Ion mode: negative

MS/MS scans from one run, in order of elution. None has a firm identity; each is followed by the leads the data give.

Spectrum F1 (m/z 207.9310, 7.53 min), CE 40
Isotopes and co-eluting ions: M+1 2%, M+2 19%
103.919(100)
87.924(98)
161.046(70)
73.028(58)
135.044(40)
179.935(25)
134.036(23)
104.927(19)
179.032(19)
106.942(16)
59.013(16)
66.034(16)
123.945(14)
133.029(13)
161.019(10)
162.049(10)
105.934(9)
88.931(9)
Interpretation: Losses from the precursor: CO to 179.935.

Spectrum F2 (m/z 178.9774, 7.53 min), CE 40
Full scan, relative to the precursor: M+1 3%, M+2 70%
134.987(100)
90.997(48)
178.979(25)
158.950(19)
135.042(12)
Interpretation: Likely inorganic or metal-containing ion. Estimated probability 0.80.

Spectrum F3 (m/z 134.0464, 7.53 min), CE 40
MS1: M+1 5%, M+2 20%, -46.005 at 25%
134.046(100) C4H8NO4- (precursor)
107.035(16) C3H7O4-
116.920(5)
92.024(3)
Interpretation: Best ion formula, uncertain: C4H8NO4-. Another ion of the same compound would help confirm this. Estimated probability 0.59.

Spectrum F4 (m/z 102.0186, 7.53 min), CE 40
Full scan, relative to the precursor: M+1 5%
102.018(100) C3H4NO3- (precursor)
60.008(48) CH2NO2-
59.013(26) C2H3O2-
99.925(14)
83.929(2)
Interpretation: Best ion formula, uncertain: C3H4NO3-. Estimated probability 0.83.

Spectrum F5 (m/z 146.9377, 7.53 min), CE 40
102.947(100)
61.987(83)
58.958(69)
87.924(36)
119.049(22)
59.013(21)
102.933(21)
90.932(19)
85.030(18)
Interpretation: Likely inorganic or metal-containing ion. Estimated probability 0.80. The spectrum may be mixed.

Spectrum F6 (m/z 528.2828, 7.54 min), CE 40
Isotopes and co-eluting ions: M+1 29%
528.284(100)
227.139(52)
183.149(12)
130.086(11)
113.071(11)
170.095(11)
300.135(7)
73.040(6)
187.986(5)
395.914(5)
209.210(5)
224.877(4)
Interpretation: By mass alone: 113.071 C5H9N2O-, 73.040 C2H5N2O-.

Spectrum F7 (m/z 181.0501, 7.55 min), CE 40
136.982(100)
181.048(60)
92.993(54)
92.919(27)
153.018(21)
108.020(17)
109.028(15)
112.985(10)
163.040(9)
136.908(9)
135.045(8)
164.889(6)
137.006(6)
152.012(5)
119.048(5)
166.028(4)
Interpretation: Composition C9H9O4-; not identified further. Much of the strong signal is not assigned to this ion. The spectrum may be mixed.

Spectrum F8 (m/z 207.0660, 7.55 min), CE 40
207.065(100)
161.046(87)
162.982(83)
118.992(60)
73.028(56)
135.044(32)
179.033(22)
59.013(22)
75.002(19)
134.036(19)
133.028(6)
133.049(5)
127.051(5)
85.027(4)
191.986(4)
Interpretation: Composition C11H11O4-; not identified further. The spectrum may be mixed.

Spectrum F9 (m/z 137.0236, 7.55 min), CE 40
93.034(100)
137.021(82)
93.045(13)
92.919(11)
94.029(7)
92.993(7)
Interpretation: Tentative formulas, best first: C7H5O3-, score 0.74. Losses from the precursor: CO2 to 93.034. The spectrum may be mixed.

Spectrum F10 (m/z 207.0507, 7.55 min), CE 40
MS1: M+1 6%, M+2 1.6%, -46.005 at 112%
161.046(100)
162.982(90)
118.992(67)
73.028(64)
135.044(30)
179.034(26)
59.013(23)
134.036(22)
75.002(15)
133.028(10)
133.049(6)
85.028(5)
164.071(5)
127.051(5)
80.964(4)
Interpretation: Best ion formula, uncertain: C7H11O7-.

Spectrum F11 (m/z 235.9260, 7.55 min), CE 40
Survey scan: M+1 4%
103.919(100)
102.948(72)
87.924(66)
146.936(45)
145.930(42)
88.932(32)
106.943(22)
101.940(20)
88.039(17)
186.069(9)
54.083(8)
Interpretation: Likely inorganic or metal-containing ion. Estimated probability 0.80.

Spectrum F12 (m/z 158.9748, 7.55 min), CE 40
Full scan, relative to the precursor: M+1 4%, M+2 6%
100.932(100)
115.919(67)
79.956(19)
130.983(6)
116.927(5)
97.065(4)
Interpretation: Likely inorganic or metal-containing ion. Estimated probability 0.80.

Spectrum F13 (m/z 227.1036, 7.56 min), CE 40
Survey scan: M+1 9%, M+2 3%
227.100(100) C10H15N2O4- (precursor)
183.112(75) C9H15N2O2-
183.056(35)
82.029(19) C4H4NO-
127.087(16) C6H11N2O-
146.904(15)
80.963(10)
112.038(7) C5H6NO2-
116.069(6)
183.148(5)
144.906(5)
126.042(4)
98.022(4)
155.081(4) C7H11N2O2-
70.028(3) C3H4NO-
Interpretation: Best ion formula, uncertain: C10H15N2O4-. Estimated probability 0.51.

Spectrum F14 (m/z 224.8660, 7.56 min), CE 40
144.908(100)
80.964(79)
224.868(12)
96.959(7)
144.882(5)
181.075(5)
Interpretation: Likely inorganic or metal-containing ion. Estimated probability 0.80.

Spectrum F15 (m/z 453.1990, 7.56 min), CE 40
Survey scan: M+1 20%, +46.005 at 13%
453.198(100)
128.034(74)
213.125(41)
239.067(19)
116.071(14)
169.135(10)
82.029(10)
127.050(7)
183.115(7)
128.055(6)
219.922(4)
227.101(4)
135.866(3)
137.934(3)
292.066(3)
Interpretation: Probably not a sample metabolite as such: magnesium adduct ion, MgC18H36NO8Cl-. Estimated probability 0.52.
